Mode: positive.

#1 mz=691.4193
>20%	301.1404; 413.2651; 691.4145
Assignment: Tentative composition C40H60NaO8+. A better scan would help confirm this. Confidence 0.87. It comes off at 329 s.
Fragment ions: 691.4145: C40H60NaO8+ precursor | 413.2651: C24H38NaO4+ | 301.1404: C16H22NaO4+

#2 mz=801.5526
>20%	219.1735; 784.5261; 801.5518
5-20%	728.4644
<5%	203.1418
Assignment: Tentatively Irganox 3114, CC(C)(C)c1cc(Cn2c(=O)n(Cc3cc(C(C)(C)C)c(O)c(C(C)(C)C)c3)c(=O)n(Cc3cc(C(C)(C)C)c(O)c(C(C)(C)C)c3)c2=O)cc(C(C)(C)C)c1O (C48H69N3O6, [M+NH4]+). Class: Benzene and substituted derivatives. Confidence 0.66. It comes off at 333 s.
Chance of each structure for C48H69N3O6 [M+NH4]+: Irganox 3114, CC(C)(C)c1cc(Cn2c(=O)n(Cc3cc(C(C)(C)C)c(O)c(C(C)(C)C)c3)c(=O)n(Cc3cc(C(C)(C)C)c(O)c(C(C)(C)C)c3)c2=O)cc(C(C)(C)C)c1O (66%) | none of these (34%)
Fragment ions: 801.5518: C48H73N4O6+ precursor | 784.5261: C48H70N3O6+ (loss of NH3) | 728.4644: C44H62N3O6+ (loss of C4H11N) | 219.1735: C15H23O+

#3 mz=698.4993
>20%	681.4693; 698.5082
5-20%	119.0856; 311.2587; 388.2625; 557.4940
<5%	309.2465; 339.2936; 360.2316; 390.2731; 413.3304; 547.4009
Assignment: Mass differences fit NH3 to 681.4693. Fragments with one fitting formula: 119.0856 C9H11+. It comes off at 373 s.

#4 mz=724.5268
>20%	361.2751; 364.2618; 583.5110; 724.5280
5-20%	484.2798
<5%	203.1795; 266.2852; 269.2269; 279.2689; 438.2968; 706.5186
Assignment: Tentatively the lipid PE O-36:5 (C41H74NO7P, [M+H]+). Confidence 0.59. It comes off at 404 s.
Fragment ions: 724.5280: C41H75NO7P+ precursor | 706.5186: C41H73NO6P+ (loss of H2O) | 484.2798: C25H43NO6P+ | 279.2689: C19H35O+ | 266.2852: C18H36N+ | 203.1795: C15H23+

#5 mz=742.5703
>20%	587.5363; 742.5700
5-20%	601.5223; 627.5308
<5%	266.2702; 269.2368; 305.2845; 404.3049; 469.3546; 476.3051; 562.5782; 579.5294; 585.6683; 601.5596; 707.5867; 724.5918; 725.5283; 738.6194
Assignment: Tentative composition C42H81NO7P+. A better scan would help confirm this. Confidence 0.77. It comes off at 445 s.
Fragment ions: 742.5700: C42H81NO7P+ precursor | 627.5308: C41H71O4+ (loss of CH10NO3P) | 587.5363: C39H71O3+ (loss of C3H10NO4P) | 305.2845: C21H37O+

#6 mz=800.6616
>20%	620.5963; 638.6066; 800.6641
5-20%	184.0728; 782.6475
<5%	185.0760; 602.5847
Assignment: Likely the lipid HexCer 40:1;O3 (C46H89NO9, [M+H]+). Confidence 0.88. It comes off at 453 s.
Fragment ions: 800.6641: C46H90NO9+ precursor | 782.6475: C46H88NO8+ (loss of H2O) | 638.6066: C40H80NO4+ (loss of C6H10O5) | 620.5963: C40H78NO3+ (loss of C6H12O6) | 602.5847: C40H76NO2+ (loss of C6H14O7) | 184.0728: C9H12O4+•

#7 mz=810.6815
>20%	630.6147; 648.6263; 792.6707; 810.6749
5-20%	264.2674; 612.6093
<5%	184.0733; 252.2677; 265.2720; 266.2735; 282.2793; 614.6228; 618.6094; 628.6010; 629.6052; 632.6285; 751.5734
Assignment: Tentatively the lipid HexCer 42:2;O2 (C48H91NO8, [M+H]+). Confidence 0.54. It comes off at 466 s.
Fragment ions: 810.6749: C48H92NO8+ precursor | 792.6707: C48H90NO7+ (loss of H2O) | 648.6263: C42H82NO3+ (loss of C6H10O5) | 630.6147: C42H80NO2+ (loss of C6H12O6) | 629.6052: C39H81O5+ (loss of C9H11NO3) | 628.6010: C42H78NO2+ (loss of C6H14O6) | 612.6093: C42H78NO+ (loss of C6H14O7) | 264.2674: C18H34N+

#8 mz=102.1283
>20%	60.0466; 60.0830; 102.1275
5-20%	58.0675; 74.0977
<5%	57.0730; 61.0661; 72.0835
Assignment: Tentative composition C6H16N+. Possibly formed in the source. It comes off at 666 s.

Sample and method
Sample metadata: run type: pooled QC
Project: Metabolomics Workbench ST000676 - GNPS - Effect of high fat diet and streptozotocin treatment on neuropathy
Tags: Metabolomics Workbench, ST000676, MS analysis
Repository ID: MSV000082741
